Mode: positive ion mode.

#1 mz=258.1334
81.0335:5[C5H5O+ loss of C7H15NO4] 84.9597:5 86.0967:19[C5H12N+ loss of C7H8O5] 94.8626:4 96.0443:5[C5H6NO+ loss of C7H14O4] 96.0802:4[C6H10N+ loss of C6H10O5] 97.0286:38[C5H5O2+ loss of C7H15NO3] 104.1073:27[C5H14NO+ loss of C7H6O4] 112.0395:15[C5H6NO2+ loss of C7H14O3] 138.0541:8[C7H8NO2+ loss of C5H12O3] 143.0578:24 156.0660:4[C7H10NO3+ loss of C5H10O2] 164.1070:17[C10H14NO+ loss of C2H6O4] 182.1184:5[C10H16NO2+ loss of C2H4O3] 186.0805:14 194.1177:5[C11H16NO2+ loss of CH2O2 + H2O] 196.0798:8 202.0718:4[C8H12NO5+ loss of C4H8] 204.0915:18 210.1127:15[C11H16NO3+ loss of CH4O2] 212.1282:54[C11H18NO3+ loss of CH2O2] 226.1054:35 230.0717:4 235.1619:4 240.1244:6[C12H18NO4+ loss of H2O] 258.1331:100[C12H20NO5+ (precursor)]
Result: Tentative composition C12H20NO5+. RT 64 s.

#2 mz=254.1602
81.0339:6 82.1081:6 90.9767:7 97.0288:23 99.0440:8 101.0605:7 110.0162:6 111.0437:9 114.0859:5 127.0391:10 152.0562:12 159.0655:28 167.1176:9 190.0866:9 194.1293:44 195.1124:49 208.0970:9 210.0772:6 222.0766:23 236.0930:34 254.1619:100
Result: No confident match or formula. RT 63 s.

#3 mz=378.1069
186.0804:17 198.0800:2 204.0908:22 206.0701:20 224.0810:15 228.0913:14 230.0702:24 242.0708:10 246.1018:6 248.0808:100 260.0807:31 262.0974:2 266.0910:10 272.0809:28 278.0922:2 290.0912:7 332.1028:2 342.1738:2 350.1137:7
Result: Formula candidates: C11H26NO9P2+ 0.18. RT 62 s.

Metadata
Mass spectrometer: Q-Exactive
Study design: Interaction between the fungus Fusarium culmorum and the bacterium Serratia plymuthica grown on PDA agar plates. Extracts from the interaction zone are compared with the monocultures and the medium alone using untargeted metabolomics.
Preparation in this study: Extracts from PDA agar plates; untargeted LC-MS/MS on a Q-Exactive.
Sample: run type: medium control; medium: PDA agar
Data set: Fusarium - Serratia Interaction
